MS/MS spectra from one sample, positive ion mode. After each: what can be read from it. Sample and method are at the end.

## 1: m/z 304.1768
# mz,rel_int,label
101.0711,16,
116.0708,13,
120.0809,20,
128.1072,16,
129.1024,33,
156.1022,17,
159.1131,11,
187.1443,184,C9H19N2O2+
215.1394,20,
216.1503,12,
217.1339,41,C13H17N2O+ loss of C2H5N3O
244.1448,56,C14H18N3O+ loss of CH4N2O
245.1288,527,C14H17N2O2+ loss of CH5N3
246.0764,11,
246.1322,42,
262.1552,13,
287.1506,154,C15H19N4O2+ loss of NH3
288.1542,16,
304.1772,999,C15H22N5O2+ precursor
Which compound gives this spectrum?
[M+H]+ of C15H21N5O2; a weak lead is N=C(N)NCCCC1NC(=O)C(Cc2ccccc2)NC1=O or something close to it. Class: Carboxylic acids and derivatives. Observed at 1.0 min.
Ranked candidates for C15H21N5O2 [M+H]+: 0.60 N=C(N)NCCCC1NC(=O)C(Cc2ccccc2)NC1=O; 0.40 none of these

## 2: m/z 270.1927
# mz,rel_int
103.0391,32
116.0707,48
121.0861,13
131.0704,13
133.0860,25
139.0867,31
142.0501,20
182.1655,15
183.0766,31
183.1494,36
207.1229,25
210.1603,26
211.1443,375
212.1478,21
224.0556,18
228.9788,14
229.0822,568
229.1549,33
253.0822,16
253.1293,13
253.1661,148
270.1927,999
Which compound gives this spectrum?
The ion is C12H24N5O2+. A better scan would help confirm this. Observed at 1.0 min.

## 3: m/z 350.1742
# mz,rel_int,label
101.0711,41,C4H9N2O+
116.0707,108,C5H10NO2+
128.1071,22,
129.1023,32,
136.0758,46,C8H10NO+
150.0585,75,C5H12NO2S+
173.1287,999,C8H17N2O2+
174.1320,46,
201.1235,212,C9H17N2O3+
207.1130,73,C11H15N2O2+
237.0873,22,
249.1269,21,
What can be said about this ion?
C14H28N3O5S+; most likely C14H27N3O5S as [M+H]+. No structure assigned. Observed at 1.0 min.
Ranked candidates for C14H27N3O5S [M+H]+: 0.15 Thr-Val-Met, CSCCC(NC(=O)C(NC(=O)C(N)C(C)O)C(C)C)C(=O)O; 0.85 none of these

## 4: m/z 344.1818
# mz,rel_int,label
116.0707,29,
129.1023,63,
134.0449,25,
148.0606,61,C5H10NO4+
169.1337,999,C9H17N2O+
170.1371,52,
183.1130,37,
183.1494,27,
187.1079,26,
197.0926,22,
197.1286,507,C10H17N2O2+
198.1322,24,
199.1078,25,
215.1393,24,
227.1030,25,
229.1186,23,
231.0979,33,
245.1135,66,C10H17N2O5+ loss of C5H9NO
247.1291,167,C10H19N2O5+ loss of C5H7NO
344.1818,125,C15H26N3O6+ precursor
Which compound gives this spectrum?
[M+H]+ of C15H25N3O6; a weak lead is Pro-Val-Glu, CC(C)C(NC(=O)C1CCCN1)C(=O)NC(CCC(=O)O)C(=O)O or something close to it. Observed at 0.6 min.

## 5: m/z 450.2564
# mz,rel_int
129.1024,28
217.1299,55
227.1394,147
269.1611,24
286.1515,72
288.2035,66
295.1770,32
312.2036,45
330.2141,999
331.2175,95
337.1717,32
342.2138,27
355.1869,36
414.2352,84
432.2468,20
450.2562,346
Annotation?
Unassigned. Observed at 0.8 min.

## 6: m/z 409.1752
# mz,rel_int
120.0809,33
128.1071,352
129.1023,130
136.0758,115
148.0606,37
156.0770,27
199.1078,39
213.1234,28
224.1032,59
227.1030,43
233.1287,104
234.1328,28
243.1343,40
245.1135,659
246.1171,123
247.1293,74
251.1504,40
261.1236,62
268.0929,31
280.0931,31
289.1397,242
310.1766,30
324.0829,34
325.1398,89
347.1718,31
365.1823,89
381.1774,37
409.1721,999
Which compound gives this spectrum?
By mass alone: 148.0606 C5H10NO4+, 136.0758 C8H10NO+, 128.1071 C7H14NO+. Commonly read as 136.0758 (tyrosine immonium), though other structures fit. Observed at 0.7 min.

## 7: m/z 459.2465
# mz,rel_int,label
110.0714,102,C5H8N3+
110.0966,114,C7H12N+
116.0708,101,C5H10NO2+
129.1024,999,
130.0865,193,C6H12NO2+
147.0765,148,C5H11N2O3+
147.1129,181,C6H15N2O2+
155.1181,625,C8H15N2O+
156.1387,143,C9H18NO+
173.1288,479,C8H17N2O2+
175.1192,134,C6H15N4O2+
183.1132,111,C9H15N2O2+
183.1495,103,C10H19N2O+
185.0925,125,C8H13N2O3+
213.0872,374,C9H13N2O4+
215.1393,267,C10H19N2O3+
228.1709,238,C11H22N3O2+
229.1553,120,C11H21N2O3+
241.1549,305,C12H21N2O3+
251.1758,629,C14H23N2O2+
253.1660,134,C12H21N4O2+
268.2025,174,C14H26N3O2+
269.1502,250,C13H21N2O4+
284.1607,169,C13H22N3O4+
302.1714,426,C13H24N3O5+
340.1482,120,
341.2561,147,
415.2580,695,
Identity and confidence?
C20H35N4O8+; most likely C20H34N4O8 as [M+H]+. No structure assigned. Observed at 0.8 min.

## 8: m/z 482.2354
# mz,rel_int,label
102.0550,37,
110.0714,42,C5H8N3+
120.0657,74,
129.1023,32,
156.0770,73,C6H10N3O2+
173.1287,679,C8H17N2O2+
174.1321,30,
197.1286,186,C10H17N2O2+
201.1235,471,C9H17N2O3+
202.1269,28,
204.0869,30,
215.1393,999,C10H19N2O3+
216.1428,54,
225.1236,157,C11H17N2O3+
233.1499,78,C10H21N2O4+
243.1343,358,C11H19N2O4+
251.1392,133,C13H19N2O3+
263.1393,25,
268.1408,26,
279.1341,82,
281.1500,90,
299.1605,306,C14H23N2O5+
302.1714,96,C13H24N3O5+
317.1711,45,C14H25N2O6+
326.1710,62,
327.1558,27,
344.1830,26,
398.1931,44,C18H28N3O7+ loss of CH8O4
What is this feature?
Tentative composition C19H36N3O11+. Observed at 0.9 min.

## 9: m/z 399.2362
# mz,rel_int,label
110.0713,35,C5H8N3+
112.0869,22,C5H10N3+
115.0867,20,C5H11N2O+
116.0707,52,C5H10NO2+
129.1024,51,
136.0757,16,C8H10NO+
156.0770,15,C6H10N3O2+
157.0975,95,C7H13N2O2+
158.0927,175,C6H12N3O2+
166.0535,65,C11H6N2+•
173.1290,14,C8H17N2O2+
175.0869,12,C10H11N2O+
175.1192,145,C6H15N4O2+
185.0923,55,C8H13N2O3+
187.1078,14,C8H15N2O3+
197.1286,41,C10H17N2O2+
207.1131,33,C11H15N2O2+
213.1235,57,C10H17N2O3+
214.1273,50,
215.1392,48,C10H19N2O3+
219.0765,35,C11H11N2O3+
225.1237,19,C11H17N2O3+
266.0885,15,
311.2083,23,C15H27N4O3+ loss of C2H4N2O2
312.1917,14,C15H26N3O4+ loss of C2H5N3O
339.2032,18,C16H27N4O4+ loss of CH4N2O
382.2097,42,C17H28N5O5+ loss of NH3
399.2356,999,C17H31N6O5+ precursor
Identity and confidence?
C17H31N6O5+; most likely C17H30N6O5 as [M+H]+. No structure assigned. A better scan would help confirm this. Observed at 0.8 min.

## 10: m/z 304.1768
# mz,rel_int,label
120.0808,13,
128.1070,20,
129.1023,22,
157.1338,11,
159.1130,108,C7H15N2O2+
187.1078,26,
187.1442,13,
208.0970,24,
216.1499,12,
217.1339,41,C13H17N2O+ loss of C2H5N3O
240.0868,14,
244.1448,50,C14H18N3O+ loss of CH4N2O
245.1288,534,C14H17N2O2+ loss of CH5N3
246.1323,43,
262.1553,12,
287.1505,164,C15H19N4O2+ loss of NH3
288.1540,14,
304.1771,999,C15H22N5O2+ precursor
Annotation?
[M+H]+ of C15H21N5O2; a weak lead is N=C(N)NCCCC1NC(=O)C(Cc2ccccc2)NC1=O or something close to it. Class: Carboxylic acids and derivatives. Observed at 0.8 min.
Ranked candidates for C15H21N5O2 [M+H]+: 0.60 N=C(N)NCCCC1NC(=O)C(Cc2ccccc2)NC1=O; 0.40 none of these

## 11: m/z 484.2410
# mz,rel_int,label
110.0715,52,C5H8N3+
116.0706,25,
120.0809,21,
129.1024,61,
136.0759,20,
146.0813,25,
156.0769,42,C6H10N3O2+
175.1191,143,C6H15N4O2+
229.1552,21,
275.1241,21,
322.1881,49,C15H24N5O3+
329.1610,27,
346.1878,306,C17H24N5O3+
347.1910,31,
364.1984,999,
365.2021,118,
448.2198,92,C21H30N5O6+ loss of 2 H2O
484.2408,45,C21H34N5O8+ precursor
Which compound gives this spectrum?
Tentative composition C21H34N5O8+. A better scan would help confirm this. Observed at 1.0 min.

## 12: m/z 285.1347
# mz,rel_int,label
110.0714,154,C5H8N3+
116.0707,37,C5H10NO2+
120.0808,39,
127.0867,40,C6H11N2O+
129.1023,50,
133.0860,36,
138.0663,12,C6H8N3O+
142.1228,114,
143.1181,15,
155.0817,32,C7H11N2O2+
164.9849,8,
166.0613,108,C7H8N3O2+
169.1337,11,
173.0922,20,
183.1494,30,
211.1443,9,
212.1184,110,C13H14N3+ loss of C2H3NO2
213.1221,8,
229.1549,12,
239.1492,51,
240.1133,17,C14H14N3O+ loss of CH3NO
240.1528,10,
244.9511,43,
257.1399,144,C14H17N4O+ loss of CO
258.1433,12,
268.1083,75,C15H14N3O2+ loss of NH3
269.1121,7,
285.1349,999,C15H17N4O2+ precursor
Best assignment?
[M+H]+ of C15H16N4O2; a weak lead is CYCLO(-HIS-PHE), O=C1NC(Cc2cnc[nH]2)C(=O)NC1Cc1ccccc1 or something close to it. Class: Carboxylic acids and derivatives. Observed at 0.9 min.
Ranked candidates: 0.61 CYCLO(-HIS-PHE), O=C1NC(Cc2cnc[nH]2)C(=O)NC1Cc1ccccc1 as [M+H]+; 0.07 Phe-his, NC(Cc1ccccc1)C(=O)NC(Cc1cnc[nH]1)C(=O)O as [M+H-H2O]+; 0.32 none of these

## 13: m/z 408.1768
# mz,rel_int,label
129.1023,380,
130.0500,21,
136.0758,97,C8H10NO+
182.0814,76,C9H12NO3+
199.1078,999,C9H15N2O3+
200.1115,50,
213.1236,25,
227.1029,877,C10H15N2O4+
228.1064,61,
233.1286,30,
245.1134,167,C10H17N2O5+
246.1814,43,
247.1080,97,C13H15N2O3+
247.1442,30,
275.1385,21,
292.1658,71,C15H22N3O3+
293.1134,467,C14H17N2O5+
294.1168,47,
310.1768,37,
311.1238,51,C14H19N2O6+ loss of C5H7NO
390.1661,29,
408.1768,157,C19H26N3O7+ precursor
Identity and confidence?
[M+H]+ of C19H25N3O7; a weak lead is Pro-Glu-Tyr, O=C(O)CCC(NC(=O)C1CCCN1)C(=O)NC(Cc1ccc(O)cc1)C(=O)O or something close to it. Observed at 0.9 min.
Ranked candidates for C19H25N3O7 [M+H]+: 0.27 Pro-Glu-Tyr, O=C(O)CCC(NC(=O)C1CCCN1)C(=O)NC(Cc1ccc(O)cc1)C(=O)O; 0.73 none of these

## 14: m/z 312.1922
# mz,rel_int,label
110.0715,25,
116.0708,233,C5H10NO2+
129.1024,23,
156.0771,51,C6H10N3O2+
169.1338,999,C9H17N2O+
170.1371,49,
197.1287,572,C10H17N2O2+
198.1322,29,
213.1236,32,
215.1394,58,C10H19N2O3+ loss of C5H7NO
312.1920,30,C15H26N3O4+ precursor
Identity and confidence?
[M+H]+ of C15H25N3O4; a weak lead is Pro-Val-Pro, CC(C)C(NC(=O)C1CCCN1)C(=O)N1CCCC1C(=O)O or something close to it. Class: Carboxylic acids and derivatives. Observed at 0.7 min.
Ranked candidates for C15H25N3O4 [M+H]+: 0.42 Pro-Val-Pro, CC(C)C(NC(=O)C1CCCN1)C(=O)N1CCCC1C(=O)O; 0.11 Val-pro-pro, CC(C)C(N)C(=O)N1CCCC1C(=O)N1CCCC1C(=O)O; 0.47 none of these

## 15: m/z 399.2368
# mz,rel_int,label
110.0715,43,C5H8N3+
112.0870,26,C5H10N3+
115.0867,27,C5H11N2O+
116.0707,72,C5H10NO2+
120.0810,17,
129.1024,73,
136.0757,22,C8H10NO+
156.0769,25,C6H10N3O2+
157.0974,111,C7H13N2O2+
158.0927,172,C6H12N3O2+
166.0535,136,C11H6N2+•
175.1192,145,C6H15N4O2+
185.0923,81,C8H13N2O3+
187.1078,48,C8H15N2O3+
197.1284,30,C10H17N2O2+
207.1133,53,C11H15N2O2+
213.1234,63,C10H17N2O3+
214.1272,57,
215.1393,48,C10H19N2O3+
219.0768,48,C11H11N2O3+
244.1295,33,C10H18N3O4+
258.1452,17,C11H20N3O4+
311.2080,28,C15H27N4O3+ loss of C2H4N2O2
312.1925,17,C15H26N3O4+ loss of C2H5N3O
339.2029,29,C16H27N4O4+ loss of CH4N2O
381.2503,26,
382.2090,40,C17H28N5O5+ loss of NH3
399.2357,999,C17H31N6O5+ precursor
Which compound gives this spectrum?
C17H31N6O5+; most likely C17H30N6O5 as [M+H]+. No structure assigned. A better scan would help confirm this. Observed at 1.0 min.

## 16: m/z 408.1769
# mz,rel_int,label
129.1024,125,
130.0500,31,
136.0759,155,C8H10NO+
147.0766,23,
148.0606,34,
182.0814,34,
199.1079,384,C9H15N2O3+
200.1116,24,
215.1395,28,
227.1030,359,C10H15N2O4+
228.1071,24,
233.1288,177,C13H17N2O2+
245.1135,999,C10H17N2O5+
246.1171,75,
247.1081,36,
261.1237,108,C14H17N2O3+
293.1135,180,C14H17N2O5+
294.1171,23,
311.1239,23,
408.1768,163,C19H26N3O7+ precursor
Best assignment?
[M+H]+ of C19H25N3O7; a weak lead is Pro-Glu-Tyr, O=C(O)CCC(NC(=O)C1CCCN1)C(=O)NC(Cc1ccc(O)cc1)C(=O)O or something close to it. Observed at 0.8 min.
Ranked candidates for C19H25N3O7 [M+H]+: 0.30 Pro-Glu-Tyr, O=C(O)CCC(NC(=O)C1CCCN1)C(=O)NC(Cc1ccc(O)cc1)C(=O)O; 0.70 none of these

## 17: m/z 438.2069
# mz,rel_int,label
102.0551,43,C4H8NO2+
110.0715,50,C5H8N3+
120.0808,30,
129.1023,90,
136.0759,36,
156.0772,36,
173.1287,917,C8H17N2O2+
174.1321,40,
175.1191,42,
189.1236,128,C8H17N2O3+
197.1287,417,C10H17N2O2+
201.1236,672,C9H17N2O3+
202.1272,39,
213.1236,63,C10H17N2O3+
215.1394,999,C10H19N2O3+
216.1429,62,
225.1237,352,C11H17N2O3+
243.1343,326,C11H19N2O4+
251.1394,175,
275.1393,55,C15H19N2O3+
276.1558,86,C11H22N3O5+
279.1339,85,C14H19N2O4+
281.1499,98,C14H21N2O4+
299.1606,272,C14H23N2O5+
300.1532,36,
317.1715,34,
318.1658,75,C13H24N3O6+
354.1661,112,C16H24N3O6+ loss of CH8O4
Annotation?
C17H32N3O10+; most likely C17H31N3O10 as [M+H]+. No structure assigned. A better scan would help confirm this. Observed at 0.7 min.

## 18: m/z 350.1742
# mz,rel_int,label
101.0711,38,
116.0707,130,C5H10NO2+
128.1071,28,
129.1023,59,
136.0759,55,C8H10NO+
146.0602,33,
150.0586,69,C5H12NO2S+
173.1287,999,C8H17N2O2+
174.1321,44,
201.1235,219,C9H17N2O3+
206.1178,57,C12H16NO2+
207.1130,88,C11H15N2O2+
237.0873,45,
249.1268,25,
What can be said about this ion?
C14H28N3O5S+; most likely C14H27N3O5S as [M+H]+. No structure assigned. Observed at 0.9 min.
Ranked candidates for C14H27N3O5S [M+H]+: 0.15 Thr-Val-Met, CSCCC(NC(=O)C(NC(=O)C(N)C(C)O)C(C)C)C(=O)O; 0.85 none of these

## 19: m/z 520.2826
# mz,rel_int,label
110.0714,27,
116.0707,24,
129.1023,999,
130.1056,41,
173.1287,29,
187.1079,23,
195.1131,21,
197.1650,55,C11H21N2O+
201.1234,22,
203.1027,24,
213.0876,22,
213.1237,21,
227.1030,28,
240.1349,55,C11H18N3O3+
242.1866,292,C12H24N3O2+
243.1344,26,
258.1452,21,
261.0905,158,
268.1300,22,
279.1013,33,
286.1402,86,C12H20N3O5+
353.2191,28,
371.2294,171,C17H31N4O5+
401.2507,61,
407.1964,130,C16H31N4O6S+
477.2355,25,
477.2721,27,
520.2845,83,C22H42N5O7S+ precursor
Identity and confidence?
C22H42N5O7S+; most likely C22H41N5O7S as [M+H]+. No structure assigned. Observed at 0.7 min.

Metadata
Organism: Variovorax sp. GV004
MS platform: Q Exactive
Extract: methanol-water (1:1)
Method: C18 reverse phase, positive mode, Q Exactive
Strain: Variovorax sp. GV004
Medium: R2A
Material: culture supernatant
Study: Populus trees 153 microbial isolates
Keywords: Populus tree, Plant-microbiome
